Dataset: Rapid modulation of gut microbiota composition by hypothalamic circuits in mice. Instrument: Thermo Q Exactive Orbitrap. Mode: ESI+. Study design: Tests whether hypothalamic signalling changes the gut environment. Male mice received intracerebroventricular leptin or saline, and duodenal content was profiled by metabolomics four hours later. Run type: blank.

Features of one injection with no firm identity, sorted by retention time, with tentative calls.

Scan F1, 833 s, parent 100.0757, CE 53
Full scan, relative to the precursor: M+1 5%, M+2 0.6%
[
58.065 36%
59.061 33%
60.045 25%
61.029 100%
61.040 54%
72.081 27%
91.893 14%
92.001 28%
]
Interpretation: Ion formula probably C5H10NO+. Much of the strong signal is not assigned to this ion.

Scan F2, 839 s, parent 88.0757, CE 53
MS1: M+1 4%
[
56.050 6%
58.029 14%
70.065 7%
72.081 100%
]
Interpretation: Ion C4H10NO+, likely [M+H]+ of C4H9NO; structure open.

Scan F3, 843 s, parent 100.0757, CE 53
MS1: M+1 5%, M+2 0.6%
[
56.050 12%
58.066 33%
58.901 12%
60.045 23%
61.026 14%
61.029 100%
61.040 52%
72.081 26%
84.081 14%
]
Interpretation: Ion formula probably C5H10NO+. Much of the strong signal is not assigned to this ion.

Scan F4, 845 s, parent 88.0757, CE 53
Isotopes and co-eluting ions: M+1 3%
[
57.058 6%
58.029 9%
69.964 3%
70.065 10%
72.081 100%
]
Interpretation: Ion formula C4H10NO+; adduct and structure open.

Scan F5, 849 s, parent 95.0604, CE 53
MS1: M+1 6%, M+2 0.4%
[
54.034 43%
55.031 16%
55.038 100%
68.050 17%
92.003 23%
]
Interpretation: Ion formula C5H7N2+; adduct and structure open. Much of the strong signal is not assigned to this ion.

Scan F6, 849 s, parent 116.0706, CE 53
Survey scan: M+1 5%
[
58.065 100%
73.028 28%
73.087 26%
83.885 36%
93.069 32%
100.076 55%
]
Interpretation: Ion formula C5H10NO2+; adduct and structure open.

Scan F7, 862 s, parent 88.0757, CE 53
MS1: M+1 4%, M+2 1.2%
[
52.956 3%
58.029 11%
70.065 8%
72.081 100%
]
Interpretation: Ion C4H10NO+, likely [M+H]+ of C4H9NO; structure open.

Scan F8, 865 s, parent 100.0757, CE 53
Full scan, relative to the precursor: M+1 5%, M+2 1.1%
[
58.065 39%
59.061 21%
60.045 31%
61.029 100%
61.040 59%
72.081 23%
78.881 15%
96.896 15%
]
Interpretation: Ion formula probably C5H10NO+. Much of the strong signal is not assigned to this ion.

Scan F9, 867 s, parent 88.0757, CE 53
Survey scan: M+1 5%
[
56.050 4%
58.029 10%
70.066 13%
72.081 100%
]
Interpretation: Ion C4H10NO+, likely [M+H]+ of C4H9NO; structure open.

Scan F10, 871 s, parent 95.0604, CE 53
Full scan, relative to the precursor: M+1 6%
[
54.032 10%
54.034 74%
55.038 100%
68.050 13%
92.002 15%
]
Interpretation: Ion formula probably C5H7N2+. Much of the strong signal is not assigned to this ion.

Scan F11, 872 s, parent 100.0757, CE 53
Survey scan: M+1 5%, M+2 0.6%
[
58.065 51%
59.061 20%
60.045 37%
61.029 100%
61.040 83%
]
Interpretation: Ion formula probably C5H10NO+. Much of the strong signal is not assigned to this ion.

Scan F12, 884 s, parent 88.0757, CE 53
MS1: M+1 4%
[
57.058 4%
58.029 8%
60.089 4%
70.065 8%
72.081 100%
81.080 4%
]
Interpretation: Ion formula C4H10NO+; adduct and structure open.

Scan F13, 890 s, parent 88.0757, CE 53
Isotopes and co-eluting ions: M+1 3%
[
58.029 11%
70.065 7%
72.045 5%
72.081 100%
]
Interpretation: Ion C4H10NO+, likely [M+H]+ of C4H9NO; structure open.

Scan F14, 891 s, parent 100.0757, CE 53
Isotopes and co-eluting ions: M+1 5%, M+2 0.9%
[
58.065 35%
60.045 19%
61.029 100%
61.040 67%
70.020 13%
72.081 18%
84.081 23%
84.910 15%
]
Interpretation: Ion formula probably C5H10NO+. Much of the strong signal is not assigned to this ion.

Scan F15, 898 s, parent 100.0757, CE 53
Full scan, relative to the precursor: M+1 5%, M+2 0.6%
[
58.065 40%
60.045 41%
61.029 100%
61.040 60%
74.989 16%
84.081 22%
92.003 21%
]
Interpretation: Ion formula probably C5H10NO+. Much of the strong signal is not assigned to this ion.

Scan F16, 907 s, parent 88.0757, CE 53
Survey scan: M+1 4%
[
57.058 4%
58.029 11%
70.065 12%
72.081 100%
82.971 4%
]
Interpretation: Ion C4H10NO+, likely [M+H]+ of C4H9NO; structure open.
